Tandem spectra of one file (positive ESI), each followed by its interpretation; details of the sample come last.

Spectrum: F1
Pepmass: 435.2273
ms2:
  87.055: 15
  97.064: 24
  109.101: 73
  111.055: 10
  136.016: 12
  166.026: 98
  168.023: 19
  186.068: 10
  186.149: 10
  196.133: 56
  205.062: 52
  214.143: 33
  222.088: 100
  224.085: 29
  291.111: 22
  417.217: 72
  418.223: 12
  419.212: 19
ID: Losses from the precursor: H2O to 417.217. Low-mass fragments fit 111.055 C5H7N2O+, 109.101 C8H13+, 97.064 C6H9O+, 87.055 C3H7N2O+. RT = 487 s

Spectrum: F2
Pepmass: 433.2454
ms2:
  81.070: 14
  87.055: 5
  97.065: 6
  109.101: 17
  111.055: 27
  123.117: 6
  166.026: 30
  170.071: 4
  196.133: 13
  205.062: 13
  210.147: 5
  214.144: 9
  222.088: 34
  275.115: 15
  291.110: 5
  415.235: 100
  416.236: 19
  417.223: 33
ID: Losses from the precursor: H2O to 415.235. Low-mass fragments fit 123.117 C9H15+, 111.055 C5H7N2O+, 109.101 C8H13+, 97.065 C6H9O+, 87.055 C3H7N2O+, 81.070 C6H9+. RT = 488 s

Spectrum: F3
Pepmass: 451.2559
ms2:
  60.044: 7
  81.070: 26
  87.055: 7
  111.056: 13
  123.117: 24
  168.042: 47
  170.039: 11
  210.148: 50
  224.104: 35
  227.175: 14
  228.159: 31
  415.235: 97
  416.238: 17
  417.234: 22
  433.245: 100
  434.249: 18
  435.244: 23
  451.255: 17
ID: Losses from the precursor: H2O to 433.245, 2 H2O to 415.235. Low-mass fragments fit 123.117 C9H15+, 111.056 C5H7N2O+, 87.055 C3H7N2O+, 81.070 C6H9+, 60.044 C2H6NO+. RT = 488 s

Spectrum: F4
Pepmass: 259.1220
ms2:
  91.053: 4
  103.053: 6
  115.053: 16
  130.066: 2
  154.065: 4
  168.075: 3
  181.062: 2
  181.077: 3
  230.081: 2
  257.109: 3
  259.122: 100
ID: Best ion formula, uncertain: C18H15N2+. This ion alone may not settle the call. RT = 489 s.
Peak formulas, by exact mass: 259.122: C18H15N2+ (precursor); 154.065: C11H8N+ (C7H7N lost); 130.066: C9H8N+ (C9H7N lost); 115.053: C9H7+ (C9H8N2 lost); 91.053: C7H7+ (C11H8N2 lost)

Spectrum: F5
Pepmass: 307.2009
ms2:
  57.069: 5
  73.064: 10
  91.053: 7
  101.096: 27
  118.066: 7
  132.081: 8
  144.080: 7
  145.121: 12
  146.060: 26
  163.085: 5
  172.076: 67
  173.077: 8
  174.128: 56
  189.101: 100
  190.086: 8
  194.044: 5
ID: Low-mass fragments fit 174.128 C12H16N+, 132.081 C9H10N+, 101.096 C6H13O+, 73.064 C4H9O+. RT = 494 s

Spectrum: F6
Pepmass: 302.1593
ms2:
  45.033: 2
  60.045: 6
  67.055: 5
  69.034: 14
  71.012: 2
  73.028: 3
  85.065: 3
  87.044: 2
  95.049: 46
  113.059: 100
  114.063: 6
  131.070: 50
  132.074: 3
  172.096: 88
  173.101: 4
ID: Best ion formula, uncertain: C14H24NO6+. RT = 495 s.
Peak formulas, by exact mass: 172.096: C8H14NO3+ (C6H10O3 lost); 131.070: C6H11O3+ (C8H13NO3 lost); 113.059: C6H9O2+ (C8H15NO4 lost); 95.049: C6H7O+; 69.034: C4H5O+; 67.055: C5H7+; 60.045: C2H6NO+

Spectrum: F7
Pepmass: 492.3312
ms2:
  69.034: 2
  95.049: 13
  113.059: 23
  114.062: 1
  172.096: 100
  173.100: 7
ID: Tentative formulas, best first: C28H46NO6+ (84% of fragment height). Under C28H46NO6+: peaks explained: 172.096 C8H14NO3+, 113.059 C6H9O2+, 95.049 C6H7O+. RT = 495 s

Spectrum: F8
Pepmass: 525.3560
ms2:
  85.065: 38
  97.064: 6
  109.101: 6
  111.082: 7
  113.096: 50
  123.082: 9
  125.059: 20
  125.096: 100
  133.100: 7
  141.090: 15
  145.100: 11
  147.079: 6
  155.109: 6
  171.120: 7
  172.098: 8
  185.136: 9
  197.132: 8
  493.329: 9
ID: Best ion formula, uncertain: C33H49O5+. This ion alone may not settle the call. RT = 496 s.
Peak formulas, by exact mass: 197.132: C15H17+; 141.090: C8H13O2+; 125.096: C8H13O+; 125.059: C7H9O2+; 113.096: C7H13O+; 109.101: C8H13+; 97.064: C6H9O+; 85.065: C5H9O+

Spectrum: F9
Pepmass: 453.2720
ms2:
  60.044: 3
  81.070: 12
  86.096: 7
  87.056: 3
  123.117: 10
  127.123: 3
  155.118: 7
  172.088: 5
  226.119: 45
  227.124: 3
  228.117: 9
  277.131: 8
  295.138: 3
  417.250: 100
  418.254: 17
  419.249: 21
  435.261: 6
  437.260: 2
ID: Low-mass fragments fit 155.118 C8H15N2O+, 123.117 C9H15+, 86.096 C5H12N+, 81.070 C6H9+. RT = 497 s

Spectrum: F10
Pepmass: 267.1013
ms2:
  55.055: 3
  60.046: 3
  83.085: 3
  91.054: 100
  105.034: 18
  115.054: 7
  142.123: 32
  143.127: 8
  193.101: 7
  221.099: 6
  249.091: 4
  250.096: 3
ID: Best ion formula, uncertain: C17H15O3+. RT = 501 s.
Peak formulas, by exact mass: 193.101: C15H13+ (C2H2O3 lost); 115.054: C9H7+ (C8H8O3 lost); 105.034: C7H5O+ (C10H10O2 lost); 91.054: C7H7+ (C10H8O3 lost)

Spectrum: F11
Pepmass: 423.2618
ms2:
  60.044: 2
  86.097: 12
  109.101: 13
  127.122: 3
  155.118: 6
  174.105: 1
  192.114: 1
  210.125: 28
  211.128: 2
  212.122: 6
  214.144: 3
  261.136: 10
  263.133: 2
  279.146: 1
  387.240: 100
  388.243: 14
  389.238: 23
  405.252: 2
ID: Losses from the precursor: 2 H2O to 387.240. Low-mass fragments fit 155.118 C8H15N2O+, 109.101 C8H13+, 86.097 C5H12N+. RT = 504 s

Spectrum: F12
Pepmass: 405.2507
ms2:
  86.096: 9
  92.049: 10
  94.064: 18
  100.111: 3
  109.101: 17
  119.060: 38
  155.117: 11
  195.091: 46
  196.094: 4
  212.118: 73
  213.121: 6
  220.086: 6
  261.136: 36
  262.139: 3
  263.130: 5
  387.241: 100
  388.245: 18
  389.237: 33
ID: Losses from the precursor: H2O to 387.241. Low-mass fragments fit 119.060 C7H7N2+, 92.049 C6H6N+, 86.096 C5H12N+. RT = 504 s

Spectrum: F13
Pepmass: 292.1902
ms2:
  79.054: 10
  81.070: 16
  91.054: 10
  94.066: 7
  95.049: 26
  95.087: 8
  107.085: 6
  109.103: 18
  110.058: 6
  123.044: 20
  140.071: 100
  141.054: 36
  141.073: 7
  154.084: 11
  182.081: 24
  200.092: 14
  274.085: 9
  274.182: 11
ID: Best ion formula, uncertain: C17H26NO3+. RT = 505 s.
Peak formulas, by exact mass: 182.081: C9H12NO3+ (C8H14 lost); 141.054: C7H9O3+ (C10H17N lost); 140.071: C7H10NO2+ (C10H16O lost); 123.044: C7H7O2+ (C10H19NO lost); 107.085: C8H11+ (C9H15NO3 lost); 95.049: C6H7O+ (C11H19NO2 lost); 94.066: C6H8N+ (C11H18O3 lost); 91.054: C7H7+; 81.070: C6H9+; 79.054: C6H7+
Ranked candidates for C17H25NO3 [M+H]+: CC=CC(C)=CC(C)C(=O)CCCC1CC(=O)NC(=O)C1 (in silico) (12%); not listed (88%)

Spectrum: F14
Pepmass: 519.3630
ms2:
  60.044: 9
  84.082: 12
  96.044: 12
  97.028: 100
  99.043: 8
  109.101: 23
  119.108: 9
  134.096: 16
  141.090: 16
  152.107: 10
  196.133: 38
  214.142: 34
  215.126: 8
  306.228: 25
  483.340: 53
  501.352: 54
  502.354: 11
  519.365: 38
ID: Low-mass fragments fit 152.107 C9H14NO+, 134.096 C9H12N+, 109.101 C8H13+, 97.028 C5H5O2+, 96.044 C5H6NO+, 60.044 C2H6NO+. RT = 510 s

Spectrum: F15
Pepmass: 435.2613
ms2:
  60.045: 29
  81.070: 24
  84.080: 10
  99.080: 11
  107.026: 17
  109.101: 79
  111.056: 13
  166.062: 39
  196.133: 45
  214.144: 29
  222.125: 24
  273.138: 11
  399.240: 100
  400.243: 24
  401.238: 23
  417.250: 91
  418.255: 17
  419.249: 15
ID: Tentative formulas, best first: C20H40N2O6P+ (70% of fragment height). If right, neutral C20H39N2O6P, [M+H]+. Under C20H40N2O6P+: peaks explained: 417.250 C20H38N2O5P+, 399.240 C20H36N2O4P+, 222.125 C9H21NO3P+, 214.144 C11H20NO3+, 196.133 C11H18NO2+, 166.062 C5H13NO3P+, 109.101 C8H13+, 99.080 C6H11O+, 84.080 C5H10N+, 81.070 C6H9+, 60.045 C2H6NO+. Losses from the precursor: H2O to 417.250, 2 H2O to 399.240. RT = 512 s

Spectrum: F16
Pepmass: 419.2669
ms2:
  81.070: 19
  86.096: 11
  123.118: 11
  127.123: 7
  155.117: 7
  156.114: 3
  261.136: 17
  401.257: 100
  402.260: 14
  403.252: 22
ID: Tentative formulas, best first: C25H36N2NaO2+ (71% of fragment height). Losses from the precursor: H2O to 401.257. Low-mass fragments fit 127.123 C7H15N2+, 86.096 C5H12N+, 81.070 C6H9+. RT = 523 s

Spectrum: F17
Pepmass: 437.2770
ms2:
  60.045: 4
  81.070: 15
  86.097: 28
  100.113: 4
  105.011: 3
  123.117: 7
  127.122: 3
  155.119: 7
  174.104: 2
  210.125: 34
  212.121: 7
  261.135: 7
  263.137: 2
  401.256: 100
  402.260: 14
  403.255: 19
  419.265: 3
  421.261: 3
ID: Losses from the precursor: 2 H2O to 401.256. Low-mass fragments fit 123.117 C9H15+, 86.097 C5H12N+, 81.070 C6H9+. RT = 524 s

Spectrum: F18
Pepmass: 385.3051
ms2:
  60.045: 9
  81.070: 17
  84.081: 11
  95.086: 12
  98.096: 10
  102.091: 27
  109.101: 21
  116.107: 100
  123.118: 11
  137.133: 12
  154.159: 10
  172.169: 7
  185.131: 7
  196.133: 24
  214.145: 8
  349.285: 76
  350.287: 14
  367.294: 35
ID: Likely formula C21H40N2O4 ([M+H]+, ion C21H41N2O4+). Likely class: Carboxylic acids and derivatives. RT = 524 s.
Peak formulas, by exact mass: 349.285: C21H37N2O2+ (2 H2O lost); 196.133: C11H18NO2+ (C10H23NO2 lost); 172.169: C10H22NO+; 154.159: C10H20N+; 137.133: C10H17+; 123.118: C9H15+; 116.107: C6H14NO+; 109.101: C8H13+; 102.091: C5H12NO+; 98.096: C6H12N+; 95.086: C7H11+; 84.081: C5H10N+; 81.070: C6H9+; 60.045: C2H6NO+

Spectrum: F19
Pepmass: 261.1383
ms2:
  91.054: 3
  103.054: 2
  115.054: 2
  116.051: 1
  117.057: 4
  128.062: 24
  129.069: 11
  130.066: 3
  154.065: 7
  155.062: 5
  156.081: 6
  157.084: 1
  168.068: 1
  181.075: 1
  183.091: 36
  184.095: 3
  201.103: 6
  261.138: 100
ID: Tentatively 2,5-dibenzylpyrazine, c1ccc(Cc2cnc(Cc3ccccc3)cn2)cc1 or a related isomer (C18H16N2, [M+H]+). RT = 541 s.
Peak formulas, by exact mass: 261.138: C18H17N2+ (precursor); 183.091: C12H11N2+ (C6H6 lost); 156.081: C11H10N+ (C7H7N lost); 154.065: C11H8N+ (C7H9N lost); 129.069: C10H9+ (C8H8N2 lost); 128.062: C10H8+•; 117.057: C8H7N+•; 115.054: C9H7+ (C9H10N2 lost); 103.054: C8H7+ (C10H10N2 lost); 91.054: C7H7+ (C11H10N2 lost)
Ranked candidates for C18H16N2 [M+H]+: 2,5-dibenzylpyrazine, c1ccc(Cc2cnc(Cc3ccccc3)cn2)cc1 (37%); 4,6-dibenzylpyrimidine, c1ccc(Cc2cc(Cc3ccccc3)ncn2)cc1 (4%); not listed (59%)

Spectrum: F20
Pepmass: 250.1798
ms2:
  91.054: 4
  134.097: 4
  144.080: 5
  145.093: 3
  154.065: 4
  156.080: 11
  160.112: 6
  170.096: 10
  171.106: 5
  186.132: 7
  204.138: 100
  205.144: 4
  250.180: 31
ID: Likely formula C15H23NO2 ([M+H]+, ion C15H24NO2+). RT = 546 s.
Peak formulas, by exact mass: 250.180: C15H24NO2+ (precursor); 204.138: C13H18NO+ (C2H6O lost); 170.096: C12H12N+ (C3H12O2 lost); 160.112: C11H14N+ (C4H10O2 lost); 134.097: C9H12N+ (C6H12O2 lost)

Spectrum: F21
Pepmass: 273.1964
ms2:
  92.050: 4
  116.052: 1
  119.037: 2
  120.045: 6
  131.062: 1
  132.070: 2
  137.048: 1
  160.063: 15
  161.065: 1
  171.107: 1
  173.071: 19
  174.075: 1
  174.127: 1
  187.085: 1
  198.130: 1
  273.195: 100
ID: [M+H]+ of C17H24N2O, probably 2-nonyl-3H-quinazolin-4-one, CCCCCCCCCc1nc2ccccc2c(=O)[nH]1. RT = 561 s.
Peak formulas, by exact mass: 273.195: C17H25N2O+ (precursor); 173.071: C10H9N2O+ (piece *CCc1nc2ccccc2c(=O)[nH]1); 160.063: C9H8N2O+•; 120.045: C7H6NO+ (C10H19N lost); 92.050: C6H6N+ (C11H19NO lost)
Ranked candidates for C17H24N2O [M+H]+: 2-nonyl-3H-quinazolin-4-one, CCCCCCCCCc1nc2ccccc2c(=O)[nH]1 (71%); not listed (29%)

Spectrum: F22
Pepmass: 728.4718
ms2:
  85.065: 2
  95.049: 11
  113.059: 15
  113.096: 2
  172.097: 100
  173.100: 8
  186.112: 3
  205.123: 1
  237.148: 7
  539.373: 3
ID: Tentative formulas, best first: C42H66NO9+ (91% of fragment height). If right, neutral C42H65NO9, [M+H]+. Under C42H66NO9+: fragment formulas: 237.148 C14H21O3+, 172.097 C8H14NO3+, 113.059 C6H9O2+, 95.049 C6H7O+. RT = 563 s

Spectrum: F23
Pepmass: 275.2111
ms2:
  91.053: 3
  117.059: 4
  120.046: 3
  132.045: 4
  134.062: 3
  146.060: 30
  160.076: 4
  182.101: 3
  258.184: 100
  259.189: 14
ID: Likely formula C17H26N2O ([M+H]+, ion C17H27N2O+). RT = 567 s.
Peak formulas, by exact mass: 258.184: C17H24NO+ (NH3 lost); 146.060: C9H8NO+ (C8H19N lost)
Ranked candidates for C17H26N2O [M+H]+: CCCCCCCCCC1NC(=O)c2ccccc2N1 (in silico) (6%); 2-nonan-3-yl-2,3-dihydro-1H-quinazolin-4-one, CCCCCCC(CC)C1NC(=O)c2ccccc2N1 (4%); CCCCCCCCC1(C)NC(=O)c2ccccc2N1 (in silico) (3%); not listed (87%)

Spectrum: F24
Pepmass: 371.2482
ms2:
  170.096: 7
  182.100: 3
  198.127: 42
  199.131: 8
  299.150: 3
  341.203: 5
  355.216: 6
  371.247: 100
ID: Best ion formula, uncertain: C26H31N2+. This ion alone may not settle the call. RT = 569 s.
Peak formulas, by exact mass: 371.247: C26H31N2+ (precursor); 355.216: C25H27N2+ (CH4 lost); 198.127: C14H16N+ (C12H15N lost); 170.096: C12H12N+

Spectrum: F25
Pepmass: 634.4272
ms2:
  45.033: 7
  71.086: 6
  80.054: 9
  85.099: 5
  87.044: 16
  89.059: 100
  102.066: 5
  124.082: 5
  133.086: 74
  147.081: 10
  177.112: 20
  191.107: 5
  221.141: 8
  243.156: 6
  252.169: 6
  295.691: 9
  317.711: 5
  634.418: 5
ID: Low-mass fragments fit 133.086 C6H13O3+, 102.066 C3H8N3O+, 89.059 C4H9O2+, 87.044 C4H7O2+, 71.086 C5H11+, 45.033 C2H5O+. RT = 571 s

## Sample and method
Species: Streptomyces sp. BRA-346
MS platform: ESI-qQTOF Impact II
Extract: ethyl acetate crude extract
Method: positive mode UPLC-MS/MS
Treatment: no elicitor
Medium: A1 medium
Data set: Streptomyces sp. BRA-346 ChemicalElicitation Sup
Tags: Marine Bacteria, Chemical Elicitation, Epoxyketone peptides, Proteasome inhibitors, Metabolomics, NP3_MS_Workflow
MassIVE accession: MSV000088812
